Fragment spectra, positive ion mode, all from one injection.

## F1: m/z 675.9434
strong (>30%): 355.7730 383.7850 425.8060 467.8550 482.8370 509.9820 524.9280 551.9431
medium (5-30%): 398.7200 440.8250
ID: Reads as inorganic or metal-containing ion. (p = 0.65). Elutes at 3334 s.

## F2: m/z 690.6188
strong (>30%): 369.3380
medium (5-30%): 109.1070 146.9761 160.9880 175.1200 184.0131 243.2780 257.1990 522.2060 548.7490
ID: Best ion formula, uncertain: C47H80NO2+. Likely class: Steroids and steroid derivatives. This scan alone may not settle the call. (p = 0.90). Elutes at 3335 s.
Peak assignments: 369.3380 C26H43N+•

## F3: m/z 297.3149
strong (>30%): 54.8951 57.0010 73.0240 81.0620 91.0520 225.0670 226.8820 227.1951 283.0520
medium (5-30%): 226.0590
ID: No annotation. Elutes at 3335 s.

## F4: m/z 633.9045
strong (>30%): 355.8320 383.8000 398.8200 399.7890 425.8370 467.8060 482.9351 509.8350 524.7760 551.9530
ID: Reads as inorganic or metal-containing ion. (p = 0.65). Elutes at 3335 s.

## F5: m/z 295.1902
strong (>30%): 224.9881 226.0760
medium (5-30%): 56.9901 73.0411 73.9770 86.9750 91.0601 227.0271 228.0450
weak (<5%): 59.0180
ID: Reads as siloxane background ion. This scan alone may not settle the call. (p = 0.93). Elutes at 3335 s.

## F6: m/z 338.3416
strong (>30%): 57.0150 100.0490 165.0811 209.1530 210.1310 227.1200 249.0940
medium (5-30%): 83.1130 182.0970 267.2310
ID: No annotation. Elutes at 3335 s.

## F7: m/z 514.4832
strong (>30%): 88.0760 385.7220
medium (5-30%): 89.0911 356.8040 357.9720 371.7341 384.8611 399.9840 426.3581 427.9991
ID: Best ion formula, uncertain: C31H64NO4+. Much of the strong signal is not assigned to this ion. Elutes at 3335 s.

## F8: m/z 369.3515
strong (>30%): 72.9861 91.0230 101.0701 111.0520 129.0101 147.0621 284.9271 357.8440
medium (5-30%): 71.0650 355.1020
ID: Best ion formula, uncertain: C27H45+. May be an in-source fragment. Much of the strong signal is not assigned to this ion. Elutes at 3335 s.

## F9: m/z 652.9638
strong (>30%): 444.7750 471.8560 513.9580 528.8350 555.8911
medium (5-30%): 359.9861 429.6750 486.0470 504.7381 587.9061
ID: Reads as inorganic or metal-containing ion. (p = 0.65). Elutes at 3336 s.

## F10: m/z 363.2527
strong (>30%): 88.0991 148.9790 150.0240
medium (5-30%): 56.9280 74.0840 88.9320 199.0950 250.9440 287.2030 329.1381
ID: Best ion formula, uncertain: C22H35O4+. Much of the strong signal is not assigned to this ion. Elutes at 3336 s.

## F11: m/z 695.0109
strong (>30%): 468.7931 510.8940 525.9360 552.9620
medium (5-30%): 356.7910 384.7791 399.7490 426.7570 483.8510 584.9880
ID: Reads as inorganic or metal-containing ion. (p = 0.65). Elutes at 3337 s.

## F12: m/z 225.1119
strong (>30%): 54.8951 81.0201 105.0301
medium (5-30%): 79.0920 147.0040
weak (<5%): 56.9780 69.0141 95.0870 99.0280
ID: Ion formula C12H17O4+; adduct and structure open. This scan alone may not settle the call. Much of the strong signal is not assigned to this ion. Elutes at 3337 s.

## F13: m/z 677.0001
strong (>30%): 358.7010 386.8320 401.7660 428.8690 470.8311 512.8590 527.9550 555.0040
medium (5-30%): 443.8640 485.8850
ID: Reads as inorganic or metal-containing ion. (p = 0.65). Elutes at 3337 s.

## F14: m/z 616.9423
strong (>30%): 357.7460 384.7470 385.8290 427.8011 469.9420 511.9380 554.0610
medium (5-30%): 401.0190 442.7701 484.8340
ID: Reads as inorganic or metal-containing ion. (p = 0.65). Elutes at 3337 s.

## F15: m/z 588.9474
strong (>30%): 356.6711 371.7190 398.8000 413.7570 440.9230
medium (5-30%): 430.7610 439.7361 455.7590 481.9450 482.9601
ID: Reads as inorganic or metal-containing ion. (p = 0.65). Elutes at 3337 s.

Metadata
Organism: Homo sapiens
Mass spectrometer: Orbitrap Eclipse
Preparation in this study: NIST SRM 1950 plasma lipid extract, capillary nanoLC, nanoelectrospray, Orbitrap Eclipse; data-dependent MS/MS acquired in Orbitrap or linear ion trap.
Method: MS/MS in quadrupole linear ion trap
Material: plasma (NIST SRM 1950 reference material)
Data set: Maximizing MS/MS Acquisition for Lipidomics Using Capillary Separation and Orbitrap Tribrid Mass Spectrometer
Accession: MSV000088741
